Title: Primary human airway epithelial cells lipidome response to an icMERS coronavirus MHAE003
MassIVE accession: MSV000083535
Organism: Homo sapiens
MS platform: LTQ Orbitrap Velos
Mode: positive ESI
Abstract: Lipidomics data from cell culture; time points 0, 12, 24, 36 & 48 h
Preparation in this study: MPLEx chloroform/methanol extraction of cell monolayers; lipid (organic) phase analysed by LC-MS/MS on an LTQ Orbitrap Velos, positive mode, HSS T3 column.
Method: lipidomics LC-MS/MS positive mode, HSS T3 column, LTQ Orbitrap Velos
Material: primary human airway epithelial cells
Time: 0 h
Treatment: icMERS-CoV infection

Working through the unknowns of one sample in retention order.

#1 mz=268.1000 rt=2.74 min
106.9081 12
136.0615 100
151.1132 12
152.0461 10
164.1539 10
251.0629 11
Tentative composition C13H18NO3S+. A better scan would help confirm this.

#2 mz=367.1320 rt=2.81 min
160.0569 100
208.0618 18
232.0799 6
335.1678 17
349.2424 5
The ion is C17H23N2O5S+. A better scan would help confirm this. Some main peaks are unassigned, so the spectrum may be mixed.

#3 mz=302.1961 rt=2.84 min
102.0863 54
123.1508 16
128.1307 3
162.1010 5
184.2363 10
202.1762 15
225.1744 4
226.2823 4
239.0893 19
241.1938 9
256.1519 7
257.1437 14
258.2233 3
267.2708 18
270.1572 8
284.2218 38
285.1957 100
The ion is C15H28NO5+. A better scan would help confirm this. Some main peaks are unassigned, so the spectrum may be mixed.
